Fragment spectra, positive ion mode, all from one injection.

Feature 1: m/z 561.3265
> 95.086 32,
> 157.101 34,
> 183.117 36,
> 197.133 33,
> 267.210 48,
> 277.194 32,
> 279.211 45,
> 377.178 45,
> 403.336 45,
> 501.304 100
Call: Tentative composition C32H49O6S+. Confidence 0.67. It comes off at 18.2 min.
Possible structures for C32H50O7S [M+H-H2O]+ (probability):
11% C=C(CCC(C)C1CC=C2C3=C(C(O)C(OC(C)=O)C21C)C1(C)CCC(OS(=O)(=O)O)C(C)(C)C1CC3)C(C)C
89% something else
Assigned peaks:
95.086 C7H11+
157.101 C12H13+
183.117 C14H15+
197.133 C15H17+
267.210 C20H27+
277.194 C21H25+
279.211 C21H27+
377.178 C21H29O4S+ (C11H20O2 lost)
403.336 C30H43+ (C2H6O6S lost)
501.304 C30H45O4S+ (C2H4O2 lost)

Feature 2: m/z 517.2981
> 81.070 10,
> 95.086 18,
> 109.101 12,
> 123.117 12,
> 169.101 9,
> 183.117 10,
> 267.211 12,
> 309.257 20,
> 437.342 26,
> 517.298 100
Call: Mass differences fit SO3 to 437.342. Tentative formulas, best first: C30H45O5S+ (100% of fragment height). If C30H45O5S+: fragment formulas: 437.342 C30H45O2+, 309.257 C23H33+, 267.211 C20H27+, 183.117 C14H15+, 169.101 C13H13+, 123.117 C9H15+, 109.101 C8H13+, 95.086 C7H11+, 81.070 C6H9+. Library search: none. It comes off at 18.3 min.

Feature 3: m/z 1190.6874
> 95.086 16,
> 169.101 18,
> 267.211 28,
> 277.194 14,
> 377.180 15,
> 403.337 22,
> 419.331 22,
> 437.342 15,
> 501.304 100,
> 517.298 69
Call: Small ions: 169.101 C13H13+, 95.086 C7H11+. No formula scored well. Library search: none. It comes off at 18.3 min.

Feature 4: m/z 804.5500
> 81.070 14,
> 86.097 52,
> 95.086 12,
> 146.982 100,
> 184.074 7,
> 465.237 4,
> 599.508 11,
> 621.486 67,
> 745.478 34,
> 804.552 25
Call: A weak lead: PC 36:4, C44H80NO8P, [M+Na]+. Confidence 0.59. It comes off at 18.3 min.
Assigned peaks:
81.070 C6H9+
86.097 C5H12N+
95.086 C7H11+
146.982 C2H5NaO4P+
465.237 C23H39NaO6P+
599.508 C42H65NO+•
745.478 C41H71NaO8P+ (C3H9N lost)
804.552 precursor

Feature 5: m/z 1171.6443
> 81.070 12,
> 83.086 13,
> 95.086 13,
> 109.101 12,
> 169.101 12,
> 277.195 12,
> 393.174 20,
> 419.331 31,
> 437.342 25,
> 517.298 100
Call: Small ions: 169.101 C13H13+, 109.101 C8H13+, 95.086 C7H11+, 83.086 C6H11+, 81.070 C6H9+. No formula scored well. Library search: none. It comes off at 18.2 min.

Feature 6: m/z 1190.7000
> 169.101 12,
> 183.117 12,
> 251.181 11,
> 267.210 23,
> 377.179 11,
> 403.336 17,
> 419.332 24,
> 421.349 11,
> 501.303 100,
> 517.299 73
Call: Small ions: 169.101 C13H13+. No formula scored well. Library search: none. It comes off at 18.3 min.

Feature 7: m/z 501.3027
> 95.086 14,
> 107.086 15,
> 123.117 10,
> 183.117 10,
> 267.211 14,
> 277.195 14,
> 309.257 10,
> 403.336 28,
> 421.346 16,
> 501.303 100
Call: Mass differences fit SO3 to 421.346. Small ions: 123.117 C9H15+, 107.086 C8H11+, 95.086 C7H11+. Tentative formulas, best first: C30H45O4S+ (100% of fragment height). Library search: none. It comes off at 18.3 min.

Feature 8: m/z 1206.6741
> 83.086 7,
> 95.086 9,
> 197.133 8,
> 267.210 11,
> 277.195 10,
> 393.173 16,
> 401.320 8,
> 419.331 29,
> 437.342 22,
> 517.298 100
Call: Tentative composition C64H104NO16S2+. This ion alone may not settle the call. Confidence 0.70. It comes off at 18.2 min.
Assigned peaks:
83.086 C6H11+
95.086 C7H11+
197.133 C15H17+
267.210 C20H27+
277.195 C21H25+
401.320 C30H41+
419.331 C30H43O+
437.342 C30H45O2+

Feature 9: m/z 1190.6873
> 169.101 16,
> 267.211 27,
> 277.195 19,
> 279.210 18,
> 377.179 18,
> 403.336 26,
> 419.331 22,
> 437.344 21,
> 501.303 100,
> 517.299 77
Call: Small ions: 169.101 C13H13+. No formula scored well. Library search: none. It comes off at 18.3 min.

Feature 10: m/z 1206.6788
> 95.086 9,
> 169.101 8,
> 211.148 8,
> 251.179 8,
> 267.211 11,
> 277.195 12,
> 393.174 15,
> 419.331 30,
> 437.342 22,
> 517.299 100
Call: Tentative composition C64H104NO16S2+. This ion alone may not settle the call. Confidence 0.71. It comes off at 18.3 min.
Assigned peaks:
95.086 C7H11+
169.101 C13H13+
211.148 C16H19+
251.179 C19H23+
267.211 C20H27+
277.195 C21H25+
393.174 C21H29O5S+
419.331 C30H43O+
437.342 C30H45O2+

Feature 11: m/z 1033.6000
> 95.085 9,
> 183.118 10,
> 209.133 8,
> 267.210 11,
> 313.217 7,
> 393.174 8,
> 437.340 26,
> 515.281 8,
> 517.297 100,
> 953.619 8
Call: Small ions: 95.085 C7H11+. No formula scored well. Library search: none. It comes off at 18.3 min.

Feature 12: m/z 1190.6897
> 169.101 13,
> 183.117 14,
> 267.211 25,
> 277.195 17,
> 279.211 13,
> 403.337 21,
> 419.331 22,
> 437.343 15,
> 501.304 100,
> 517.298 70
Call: Small ions: 169.101 C13H13+. No formula scored well. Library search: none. It comes off at 18.2 min.

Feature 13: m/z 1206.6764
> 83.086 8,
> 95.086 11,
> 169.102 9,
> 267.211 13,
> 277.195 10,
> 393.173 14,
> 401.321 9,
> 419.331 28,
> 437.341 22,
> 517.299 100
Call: Tentative composition C64H104NO16S2+. This ion alone may not settle the call. Confidence 0.70. It comes off at 18.3 min.
Assigned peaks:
83.086 C6H11+
95.086 C7H11+
169.102 C13H13+
267.211 C20H27+
277.195 C21H25+
393.173 C21H29O5S+
401.321 C30H41+
419.331 C30H43O+
437.341 C30H45O2+

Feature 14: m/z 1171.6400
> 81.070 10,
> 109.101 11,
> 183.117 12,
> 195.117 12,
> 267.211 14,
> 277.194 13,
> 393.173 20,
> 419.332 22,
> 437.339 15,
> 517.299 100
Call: Small ions: 109.101 C8H13+, 81.070 C6H9+. No formula scored well. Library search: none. It comes off at 18.3 min.

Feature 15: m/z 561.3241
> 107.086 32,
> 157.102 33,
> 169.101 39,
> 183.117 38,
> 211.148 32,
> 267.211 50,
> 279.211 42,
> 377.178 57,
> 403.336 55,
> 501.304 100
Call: Tentative composition C32H49O6S+. Confidence 0.67. It comes off at 18.3 min.
Possible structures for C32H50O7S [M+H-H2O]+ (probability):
11% C=C(CCC(C)C1CC=C2C3=C(C(O)C(OC(C)=O)C21C)C1(C)CCC(OS(=O)(=O)O)C(C)(C)C1CC3)C(C)C
89% something else
Assigned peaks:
107.086 C8H11+
157.102 C12H13+
169.101 C13H13+
183.117 C14H15+
211.148 C16H19+
267.211 C20H27+
279.211 C21H27+
377.178 C21H29O4S+ (C11H20O2 lost)
403.336 C30H43+ (C2H6O6S lost)
501.304 C30H45O4S+ (C2H4O2 lost)

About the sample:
Species: Fusarium culmorum
MS platform: Q-Exactive
Study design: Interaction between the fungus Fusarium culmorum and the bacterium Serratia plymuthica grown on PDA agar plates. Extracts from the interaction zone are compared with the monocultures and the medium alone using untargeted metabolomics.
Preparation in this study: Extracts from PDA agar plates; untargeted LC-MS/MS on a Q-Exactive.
Treatment: monoculture
Medium: PDA agar
Data set: Fusarium - Serratia Interaction
